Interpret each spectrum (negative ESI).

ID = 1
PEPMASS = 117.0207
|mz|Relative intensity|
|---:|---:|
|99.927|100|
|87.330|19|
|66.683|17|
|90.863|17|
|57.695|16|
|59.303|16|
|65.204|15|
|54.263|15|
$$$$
Reads as inorganic or metal-containing ion. This scan alone may not settle the call. Estimated probability 0.78. The spectrum may be mixed. RT = 1756 s CE 53.

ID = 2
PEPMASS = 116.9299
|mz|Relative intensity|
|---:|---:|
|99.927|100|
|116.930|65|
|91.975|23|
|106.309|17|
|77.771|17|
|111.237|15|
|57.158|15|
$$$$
Reads as inorganic or metal-containing ion. This scan alone may not settle the call. Estimated probability 0.78. The spectrum may be mixed. RT = 1749 s CE 53.

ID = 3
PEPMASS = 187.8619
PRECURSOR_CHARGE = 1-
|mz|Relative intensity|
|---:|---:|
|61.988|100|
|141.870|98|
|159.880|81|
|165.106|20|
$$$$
Reads as inorganic or metal-containing ion. This scan alone may not settle the call. Estimated probability 0.78. RT = 1759 s CE 53.

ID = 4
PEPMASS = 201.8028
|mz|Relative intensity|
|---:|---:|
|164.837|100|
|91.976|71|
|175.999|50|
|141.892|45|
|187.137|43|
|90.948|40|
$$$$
Reads as inorganic or metal-containing ion. Estimated probability 0.65. RT = 1752 s CE 53.

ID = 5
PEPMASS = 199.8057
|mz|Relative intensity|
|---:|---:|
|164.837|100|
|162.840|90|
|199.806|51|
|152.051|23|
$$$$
Reads as inorganic or metal-containing ion. This scan alone may not settle the call. Estimated probability 0.78. RT = 1759 s CE 53.

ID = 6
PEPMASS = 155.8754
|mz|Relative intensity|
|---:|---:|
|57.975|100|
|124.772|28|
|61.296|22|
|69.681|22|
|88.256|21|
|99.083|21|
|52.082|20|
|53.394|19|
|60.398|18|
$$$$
Reads as inorganic or metal-containing ion. Estimated probability 0.80. RT = 1756 s CE 53.

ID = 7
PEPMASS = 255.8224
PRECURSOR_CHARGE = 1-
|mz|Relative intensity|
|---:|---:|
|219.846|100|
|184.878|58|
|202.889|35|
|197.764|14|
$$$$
Reads as inorganic or metal-containing ion. Estimated probability 0.80. RT = 1742 s CE 53.

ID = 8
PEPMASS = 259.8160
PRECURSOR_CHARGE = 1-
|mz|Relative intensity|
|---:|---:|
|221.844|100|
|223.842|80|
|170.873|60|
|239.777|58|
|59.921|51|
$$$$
Reads as inorganic or metal-containing ion. Estimated probability 0.65. RT = 1753 s CE 53.

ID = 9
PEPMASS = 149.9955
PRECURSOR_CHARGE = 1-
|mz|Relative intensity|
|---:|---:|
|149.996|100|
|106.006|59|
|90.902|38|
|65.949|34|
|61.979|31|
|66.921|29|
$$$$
Reads as inorganic or metal-containing ion. Estimated probability 0.65. RT = 1755 s CE 53.

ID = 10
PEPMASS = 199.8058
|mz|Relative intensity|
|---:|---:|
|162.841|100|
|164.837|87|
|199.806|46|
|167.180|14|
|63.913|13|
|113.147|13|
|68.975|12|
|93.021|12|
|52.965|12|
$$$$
Reads as inorganic or metal-containing ion. Estimated probability 0.65. RT = 1735 s CE 53.

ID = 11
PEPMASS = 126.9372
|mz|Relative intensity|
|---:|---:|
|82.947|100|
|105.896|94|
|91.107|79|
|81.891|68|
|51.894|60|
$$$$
Reads as inorganic or metal-containing ion. Estimated probability 0.65. RT = 1738 s CE 53.

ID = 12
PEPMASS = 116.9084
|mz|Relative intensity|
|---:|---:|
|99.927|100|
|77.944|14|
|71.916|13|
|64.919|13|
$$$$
Reads as inorganic or metal-containing ion. Estimated probability 0.65. The spectrum may be mixed. RT = 1728 s CE 53.

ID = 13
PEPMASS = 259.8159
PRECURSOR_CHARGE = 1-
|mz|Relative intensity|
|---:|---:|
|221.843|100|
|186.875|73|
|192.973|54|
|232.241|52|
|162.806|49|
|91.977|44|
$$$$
Reads as inorganic or metal-containing ion. Estimated probability 0.65. RT = 1728 s CE 53.

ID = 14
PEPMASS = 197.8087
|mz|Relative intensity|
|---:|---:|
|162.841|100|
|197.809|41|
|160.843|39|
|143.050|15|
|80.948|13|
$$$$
Reads as inorganic or metal-containing ion. Estimated probability 0.65. RT = 1742 s CE 53.

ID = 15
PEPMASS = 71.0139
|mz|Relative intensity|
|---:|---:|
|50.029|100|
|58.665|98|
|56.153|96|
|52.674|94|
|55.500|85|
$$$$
Ion formula probably C3H3O2-. Another ion of the same compound would help confirm this. Some main peaks are unassigned, so the spectrum may be mixed. RT = 1753 s CE 53.

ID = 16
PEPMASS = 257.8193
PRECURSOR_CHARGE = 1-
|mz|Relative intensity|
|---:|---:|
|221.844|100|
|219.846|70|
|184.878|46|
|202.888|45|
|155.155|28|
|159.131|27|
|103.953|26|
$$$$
Reads as inorganic or metal-containing ion. Estimated probability 0.80. RT = 1745 s CE 53.

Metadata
Sample origin: Rattus norvegicus
MS platform: Thermo Q Exactive Orbitrap
Preparation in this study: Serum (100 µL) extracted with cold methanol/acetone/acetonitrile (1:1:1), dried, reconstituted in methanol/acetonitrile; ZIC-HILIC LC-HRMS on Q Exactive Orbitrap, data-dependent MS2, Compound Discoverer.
Sample metadata: health: control (group housed); material: serum; treatment: fluoxetine; time: 3 weeks treatment; dose: 15 mg/kg/day
Study: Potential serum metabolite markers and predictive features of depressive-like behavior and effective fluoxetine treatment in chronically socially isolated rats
